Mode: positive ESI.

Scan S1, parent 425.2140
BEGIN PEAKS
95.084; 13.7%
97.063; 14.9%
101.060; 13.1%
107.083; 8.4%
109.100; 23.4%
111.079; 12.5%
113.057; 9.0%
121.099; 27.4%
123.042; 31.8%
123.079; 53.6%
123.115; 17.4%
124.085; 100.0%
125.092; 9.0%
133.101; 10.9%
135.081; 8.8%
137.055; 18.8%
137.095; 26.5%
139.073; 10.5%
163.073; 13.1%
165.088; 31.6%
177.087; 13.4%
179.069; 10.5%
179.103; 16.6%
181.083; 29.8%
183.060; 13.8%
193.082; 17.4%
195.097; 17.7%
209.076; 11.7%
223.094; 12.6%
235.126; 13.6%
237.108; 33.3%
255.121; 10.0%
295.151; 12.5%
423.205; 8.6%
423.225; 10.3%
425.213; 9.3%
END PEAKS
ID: Likely formula C20H34O8 ([M+Na]+, ion C20H34NaO8+). This scan alone may not settle the call. (p = 0.86). RT 11.1 min.
Assigned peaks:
  425.213 C20H34NaO8+ precursor
  235.126 C12H20NaO3+
  183.060 C7H12NaO4+
  179.069 C10H11O3+
  177.087 C9H14NaO2+
  137.095 C9H13O+
  133.101 C10H13+
  125.092 C6H14NaO+
  123.115 C9H15+
  109.100 C8H13+
  101.060 C5H9O2+
  97.063 C6H9O+
  95.084 C7H11+

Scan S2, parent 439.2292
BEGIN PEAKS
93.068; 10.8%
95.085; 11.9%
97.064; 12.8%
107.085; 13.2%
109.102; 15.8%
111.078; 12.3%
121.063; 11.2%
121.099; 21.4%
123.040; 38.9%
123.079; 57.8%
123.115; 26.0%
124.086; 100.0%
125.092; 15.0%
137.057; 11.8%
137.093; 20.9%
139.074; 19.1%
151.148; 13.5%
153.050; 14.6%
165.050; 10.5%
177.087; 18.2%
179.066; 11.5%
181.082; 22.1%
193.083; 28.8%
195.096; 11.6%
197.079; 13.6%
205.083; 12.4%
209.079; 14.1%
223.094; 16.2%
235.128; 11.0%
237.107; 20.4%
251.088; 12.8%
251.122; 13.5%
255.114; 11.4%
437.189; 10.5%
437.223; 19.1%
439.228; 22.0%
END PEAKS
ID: By mass alone: 151.148 C11H19+, 109.102 C8H13+, 107.085 C8H11+, 95.085 C7H11+. Ranked ion formulas (unconfirmed): C21H36NaO8+ (score 0.15, explains 95%). RT 11.1 min.

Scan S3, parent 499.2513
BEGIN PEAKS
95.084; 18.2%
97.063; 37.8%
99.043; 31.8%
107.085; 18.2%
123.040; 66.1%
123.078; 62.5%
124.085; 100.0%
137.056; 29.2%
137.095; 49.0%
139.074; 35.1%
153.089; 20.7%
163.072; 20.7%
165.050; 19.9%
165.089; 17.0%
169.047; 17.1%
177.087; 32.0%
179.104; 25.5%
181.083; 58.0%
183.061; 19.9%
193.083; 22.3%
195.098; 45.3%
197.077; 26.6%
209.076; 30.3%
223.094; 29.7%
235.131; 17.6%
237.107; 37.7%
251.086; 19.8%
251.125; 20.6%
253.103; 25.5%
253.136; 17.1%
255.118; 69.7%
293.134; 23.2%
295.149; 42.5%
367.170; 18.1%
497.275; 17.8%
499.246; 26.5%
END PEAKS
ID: Best ion formula, uncertain: C23H40NaO10+. (p = 0.56). RT 11.0 min.
Assigned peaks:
  499.246 C23H40NaO10+ precursor
  367.170 C17H28NaO7+
  293.134 C14H22NaO5+
  235.131 C14H19O3+
  183.061 C7H12NaO4+
  177.087 C9H14NaO2+
  169.047 C8H9O4+
  165.089 C10H13O2+
  165.050 C7H10NaO3+
  163.072 C8H12NaO2+
  153.089 C9H13O2+
  139.074 C8H11O2+
  137.095 C9H13O+
  107.085 C8H11+
  99.043 C5H7O2+
  97.063 C6H9O+

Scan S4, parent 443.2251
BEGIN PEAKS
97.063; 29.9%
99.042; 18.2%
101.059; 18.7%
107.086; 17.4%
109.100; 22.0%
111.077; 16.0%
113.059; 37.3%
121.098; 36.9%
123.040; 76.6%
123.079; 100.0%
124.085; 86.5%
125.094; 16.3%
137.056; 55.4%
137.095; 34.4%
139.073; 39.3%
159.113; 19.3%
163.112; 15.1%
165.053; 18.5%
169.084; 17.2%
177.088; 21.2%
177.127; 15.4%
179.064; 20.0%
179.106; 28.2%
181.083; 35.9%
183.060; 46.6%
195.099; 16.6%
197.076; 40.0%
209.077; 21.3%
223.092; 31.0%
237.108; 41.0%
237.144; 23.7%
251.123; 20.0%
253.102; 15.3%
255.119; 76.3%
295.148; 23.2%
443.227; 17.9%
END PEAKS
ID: Best ion formula, uncertain: C20H36NaO9+. This scan alone may not settle the call. (p = 0.72). RT 11.1 min.
Assigned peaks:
  295.148 C14H24NaO5+
  253.102 C11H18NaO5+
  251.123 C12H20NaO4+
  183.060 C7H12NaO4+
  179.106 C11H15O2+
  179.064 C8H12NaO3+
  177.127 C12H17O+
  169.084 C9H13O3+
  165.053 C9H9O3+
  163.112 C11H15O+
  137.095 C9H13O+
  113.059 C6H9O2+
  111.077 C5H12NaO+
  109.100 C8H13+
  107.086 C8H11+
  101.059 C5H9O2+

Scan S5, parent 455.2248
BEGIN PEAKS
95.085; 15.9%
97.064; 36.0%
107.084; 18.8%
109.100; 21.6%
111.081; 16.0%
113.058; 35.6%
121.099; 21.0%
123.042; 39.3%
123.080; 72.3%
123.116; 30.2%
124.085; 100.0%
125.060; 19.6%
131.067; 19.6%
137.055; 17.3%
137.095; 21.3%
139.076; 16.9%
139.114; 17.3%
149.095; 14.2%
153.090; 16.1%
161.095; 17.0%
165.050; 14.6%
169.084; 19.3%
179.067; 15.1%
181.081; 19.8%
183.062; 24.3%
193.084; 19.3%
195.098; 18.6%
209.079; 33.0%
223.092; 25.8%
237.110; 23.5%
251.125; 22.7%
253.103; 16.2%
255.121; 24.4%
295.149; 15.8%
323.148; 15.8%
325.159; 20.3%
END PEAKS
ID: Best ion formula, uncertain: C21H36NaO9+. This spectrum alone may not be enough to confirm it. (p = 0.61). RT 11.3 min.
Assigned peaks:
  193.084 C11H13O3+
  169.084 C9H13O3+
  165.050 C7H10NaO3+
  161.095 C11H13O+
  153.090 C9H13O2+
  149.095 C10H13O+
  137.095 C9H13O+
  131.067 C6H11O3+
  125.060 C7H9O2+
  123.116 C9H15+
  113.058 C6H9O2+
  111.081 C7H11O+
  109.100 C8H13+
  107.084 C8H11+
  97.064 C6H9O+
  95.085 C7H11+

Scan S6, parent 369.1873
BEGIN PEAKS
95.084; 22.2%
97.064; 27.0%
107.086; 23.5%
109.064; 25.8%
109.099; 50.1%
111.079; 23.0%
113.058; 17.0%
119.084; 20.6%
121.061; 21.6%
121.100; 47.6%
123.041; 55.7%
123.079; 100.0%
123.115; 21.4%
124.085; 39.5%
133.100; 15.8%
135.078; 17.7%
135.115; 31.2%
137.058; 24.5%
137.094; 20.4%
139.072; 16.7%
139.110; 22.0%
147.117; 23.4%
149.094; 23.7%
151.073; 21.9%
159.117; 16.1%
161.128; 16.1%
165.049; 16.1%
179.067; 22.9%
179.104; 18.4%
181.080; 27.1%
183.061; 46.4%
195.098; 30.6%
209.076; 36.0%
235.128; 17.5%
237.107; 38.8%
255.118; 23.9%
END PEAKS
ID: Best ion formula, uncertain: C17H30NaO7+. Another ion of the same compound would help confirm this. (p = 0.69). RT 10.8 min.
Assigned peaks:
  183.061 C7H12NaO4+
  179.104 C11H15O2+
  159.117 C12H15+
  147.117 C11H15+
  139.110 C9H15O+
  135.115 C10H15+
  133.100 C10H13+
  121.100 C9H13+
  121.061 C6H10NaO+
  119.084 C9H11+
  113.058 C6H9O2+
  109.064 C7H9O+
  107.086 C8H11+
  97.064 C6H9O+
  95.084 C7H11+

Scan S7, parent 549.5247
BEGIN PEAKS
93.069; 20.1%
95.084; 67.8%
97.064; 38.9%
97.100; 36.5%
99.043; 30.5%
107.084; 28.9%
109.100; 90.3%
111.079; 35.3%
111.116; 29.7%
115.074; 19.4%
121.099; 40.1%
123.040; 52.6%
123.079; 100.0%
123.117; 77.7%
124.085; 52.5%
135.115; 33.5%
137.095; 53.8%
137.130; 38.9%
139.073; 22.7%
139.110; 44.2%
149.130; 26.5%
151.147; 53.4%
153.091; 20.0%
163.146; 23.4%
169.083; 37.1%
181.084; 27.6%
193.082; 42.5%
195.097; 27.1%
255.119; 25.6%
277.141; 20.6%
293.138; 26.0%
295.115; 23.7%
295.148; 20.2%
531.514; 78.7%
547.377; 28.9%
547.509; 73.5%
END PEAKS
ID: By mass alone: 151.147 C11H19+, 123.117 C9H15+, 111.116 C8H15+, 97.100 C7H13+. RT 10.9 min.

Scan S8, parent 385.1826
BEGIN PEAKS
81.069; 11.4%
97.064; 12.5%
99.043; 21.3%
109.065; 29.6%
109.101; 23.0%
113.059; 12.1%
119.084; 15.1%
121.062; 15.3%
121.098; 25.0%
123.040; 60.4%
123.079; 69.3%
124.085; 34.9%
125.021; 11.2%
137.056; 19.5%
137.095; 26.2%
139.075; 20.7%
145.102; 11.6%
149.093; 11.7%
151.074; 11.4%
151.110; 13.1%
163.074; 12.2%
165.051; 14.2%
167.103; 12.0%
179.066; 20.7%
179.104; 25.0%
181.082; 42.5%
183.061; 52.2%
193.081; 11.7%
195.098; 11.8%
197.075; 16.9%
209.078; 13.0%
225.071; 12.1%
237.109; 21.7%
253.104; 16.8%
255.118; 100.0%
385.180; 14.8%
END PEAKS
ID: By mass alone: 109.101 C8H13+. Ranked ion formulas (unconfirmed): C17H30NaO8+ (score 0.15, explains 100%). RT 10.8 min.

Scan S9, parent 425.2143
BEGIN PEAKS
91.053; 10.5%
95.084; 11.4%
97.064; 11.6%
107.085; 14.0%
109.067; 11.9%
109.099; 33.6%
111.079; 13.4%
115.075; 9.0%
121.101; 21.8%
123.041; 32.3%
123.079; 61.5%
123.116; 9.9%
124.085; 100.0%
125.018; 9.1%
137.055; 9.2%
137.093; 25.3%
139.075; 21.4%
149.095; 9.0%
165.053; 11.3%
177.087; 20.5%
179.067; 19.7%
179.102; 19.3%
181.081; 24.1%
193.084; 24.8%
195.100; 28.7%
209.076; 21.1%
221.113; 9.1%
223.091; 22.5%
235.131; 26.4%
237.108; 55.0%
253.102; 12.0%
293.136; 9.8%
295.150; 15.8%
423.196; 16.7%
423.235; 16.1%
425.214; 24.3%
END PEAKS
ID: Likely formula C20H34O8 ([M+Na]+, ion C20H34NaO8+). This scan alone may not settle the call. (p = 0.83). RT 11.6 min.
Assigned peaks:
  425.214 C20H34NaO8+ precursor
  193.084 C11H13O3+
  179.102 C9H16NaO2+
  177.087 C9H14NaO2+
  165.053 C9H9O3+
  149.095 C10H13O+
  139.075 C8H11O2+
  123.116 C9H15+
  121.101 C9H13+
  115.075 C6H11O2+
  111.079 C7H11O+
  107.085 C8H11+
  97.064 C6H9O+
  95.084 C7H11+
  91.053 C7H7+

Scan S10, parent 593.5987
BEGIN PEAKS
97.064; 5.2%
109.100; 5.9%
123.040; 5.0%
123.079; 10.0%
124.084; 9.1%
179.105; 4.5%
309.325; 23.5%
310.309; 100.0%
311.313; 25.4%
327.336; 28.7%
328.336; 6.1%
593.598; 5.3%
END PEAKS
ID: Likely CCCCCCCCCCCCCCCCCC(=O)NCCNC(=O)CCCCCCCCCCCCCCCCC or a close isomer (C38H76N2O2, [M+H]+). Likely class: Fatty Acyls. (p = 0.71). RT 11.4 min.
Possible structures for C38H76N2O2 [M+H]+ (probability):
  CCCCCCCCCCCCCCCCCC(=O)NCCNC(=O)CCCCCCCCCCCCCCCCC, p=0.71
  not listed, p=0.29
Assigned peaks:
  593.598 C38H77N2O2+ precursor
  327.336 C20H43N2O+
  310.309 C20H40NO+
  309.325 C20H41N2+
  179.105 C11H15O2+
  109.100 C8H13+
  97.064 C6H9O+

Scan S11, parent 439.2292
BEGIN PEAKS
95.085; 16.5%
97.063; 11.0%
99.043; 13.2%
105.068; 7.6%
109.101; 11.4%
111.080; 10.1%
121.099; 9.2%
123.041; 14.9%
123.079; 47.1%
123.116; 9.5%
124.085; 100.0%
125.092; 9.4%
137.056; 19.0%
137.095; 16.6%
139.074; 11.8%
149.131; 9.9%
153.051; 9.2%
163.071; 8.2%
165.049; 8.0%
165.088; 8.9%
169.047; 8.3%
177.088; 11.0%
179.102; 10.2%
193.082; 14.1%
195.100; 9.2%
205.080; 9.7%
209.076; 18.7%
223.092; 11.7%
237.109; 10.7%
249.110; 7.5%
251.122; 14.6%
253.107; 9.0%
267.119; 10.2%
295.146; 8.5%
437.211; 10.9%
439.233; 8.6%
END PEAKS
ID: By mass alone: 149.131 C11H17+, 123.116 C9H15+, 109.101 C8H13+. Ranked ion formulas (unconfirmed): C21H36NaO8+ (score 0.14, explains 100%). RT 11.3 min.

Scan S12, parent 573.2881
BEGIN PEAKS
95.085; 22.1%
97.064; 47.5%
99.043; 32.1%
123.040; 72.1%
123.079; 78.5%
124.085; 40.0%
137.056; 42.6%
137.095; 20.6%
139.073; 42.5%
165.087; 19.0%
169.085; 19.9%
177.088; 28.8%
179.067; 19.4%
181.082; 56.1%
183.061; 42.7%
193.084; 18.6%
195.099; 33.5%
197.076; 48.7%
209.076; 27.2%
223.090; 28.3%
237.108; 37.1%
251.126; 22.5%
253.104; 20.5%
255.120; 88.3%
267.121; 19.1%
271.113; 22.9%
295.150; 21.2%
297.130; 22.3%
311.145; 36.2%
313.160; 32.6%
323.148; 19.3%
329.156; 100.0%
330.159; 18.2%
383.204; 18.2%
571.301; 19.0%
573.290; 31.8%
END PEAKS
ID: By mass alone: 95.085 C7H11+. Ranked ion formulas (unconfirmed): C26H46NaO12+ (score 0.11, explains 100%). RT 10.7 min.

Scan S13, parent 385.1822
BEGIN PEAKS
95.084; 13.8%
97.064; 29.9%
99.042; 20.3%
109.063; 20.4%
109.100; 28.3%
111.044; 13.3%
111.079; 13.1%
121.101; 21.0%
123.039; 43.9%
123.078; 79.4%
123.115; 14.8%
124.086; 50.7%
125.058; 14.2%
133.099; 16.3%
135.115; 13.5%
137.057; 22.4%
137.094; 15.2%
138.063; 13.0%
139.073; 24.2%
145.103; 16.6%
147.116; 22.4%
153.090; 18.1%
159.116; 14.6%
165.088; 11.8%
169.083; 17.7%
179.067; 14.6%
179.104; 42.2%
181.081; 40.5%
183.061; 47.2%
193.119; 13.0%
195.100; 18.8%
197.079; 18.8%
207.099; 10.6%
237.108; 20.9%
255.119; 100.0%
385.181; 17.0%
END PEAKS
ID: By mass alone: 121.101 C9H13+, 111.044 C6H7O2+. Ranked ion formulas (unconfirmed): C17H30NaO8+ (score 0.18, explains 100%). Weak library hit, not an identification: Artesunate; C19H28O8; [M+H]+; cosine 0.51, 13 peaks. RT 11.3 min.

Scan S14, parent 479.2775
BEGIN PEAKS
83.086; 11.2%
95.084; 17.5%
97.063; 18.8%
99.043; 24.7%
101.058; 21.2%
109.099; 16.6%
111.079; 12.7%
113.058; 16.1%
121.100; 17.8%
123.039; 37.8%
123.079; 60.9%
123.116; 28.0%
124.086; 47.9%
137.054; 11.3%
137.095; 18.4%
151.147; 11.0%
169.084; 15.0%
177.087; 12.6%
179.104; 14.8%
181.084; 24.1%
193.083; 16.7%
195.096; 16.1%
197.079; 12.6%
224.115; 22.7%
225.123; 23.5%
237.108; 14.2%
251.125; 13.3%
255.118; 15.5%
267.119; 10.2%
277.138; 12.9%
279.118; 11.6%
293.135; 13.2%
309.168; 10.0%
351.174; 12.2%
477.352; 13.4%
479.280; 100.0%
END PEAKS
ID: By mass alone: 151.147 C11H19+, 123.116 C9H15+, 121.100 C9H13+, 83.086 C6H11+. RT 11.0 min.

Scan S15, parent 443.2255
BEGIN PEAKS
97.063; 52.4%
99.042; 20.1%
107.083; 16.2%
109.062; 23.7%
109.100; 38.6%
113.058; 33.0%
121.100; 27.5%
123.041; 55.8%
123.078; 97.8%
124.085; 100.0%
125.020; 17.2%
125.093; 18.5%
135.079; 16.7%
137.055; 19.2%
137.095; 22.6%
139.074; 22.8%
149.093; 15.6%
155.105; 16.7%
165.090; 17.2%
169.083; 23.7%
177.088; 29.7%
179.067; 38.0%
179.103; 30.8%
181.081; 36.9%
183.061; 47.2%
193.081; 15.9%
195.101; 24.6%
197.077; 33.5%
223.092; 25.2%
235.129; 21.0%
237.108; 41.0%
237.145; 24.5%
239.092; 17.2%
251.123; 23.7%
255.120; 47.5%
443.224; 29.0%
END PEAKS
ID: Best ion formula, uncertain: C20H36NaO9+. This scan alone may not settle the call. (p = 0.72). RT 11.1 min.
Assigned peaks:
  443.224 C20H36NaO9+ precursor
  251.123 C12H20NaO4+
  193.081 C9H14NaO3+
  183.061 C7H12NaO4+
  179.103 C9H16NaO2+
  165.090 C10H13O2+
  155.105 C9H15O2+
  139.074 C8H11O2+
  137.095 C9H13O+
  135.079 C9H11O+
  125.020 C4H6NaO3+
  121.100 C9H13+
  109.100 C8H13+

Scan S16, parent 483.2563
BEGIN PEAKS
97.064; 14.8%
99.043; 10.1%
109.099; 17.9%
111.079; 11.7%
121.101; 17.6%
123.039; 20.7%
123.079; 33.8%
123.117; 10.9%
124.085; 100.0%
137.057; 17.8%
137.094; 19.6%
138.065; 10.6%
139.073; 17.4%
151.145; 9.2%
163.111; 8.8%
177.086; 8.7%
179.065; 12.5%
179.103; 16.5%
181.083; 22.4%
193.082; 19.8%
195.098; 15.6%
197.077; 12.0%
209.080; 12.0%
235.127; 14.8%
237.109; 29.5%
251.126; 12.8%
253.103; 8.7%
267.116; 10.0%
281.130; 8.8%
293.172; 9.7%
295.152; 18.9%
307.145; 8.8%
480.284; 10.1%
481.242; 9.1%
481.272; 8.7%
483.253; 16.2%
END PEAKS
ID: By mass alone: 123.117 C9H15+, 121.101 C9H13+. Ranked ion formulas (unconfirmed): C23H40NaO9+ (score 0.16, explains 100%). RT 11.2 min.

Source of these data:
Organism listed for the study: Homo sapiens
Mass spectrometer: maXis
Sample metadata: method: C18 RP-UHPLC, positive polarity, Bruker maXis Impact; extract: ethanol
Study: CIAO C18-LC-MS/MS Positive Polarity
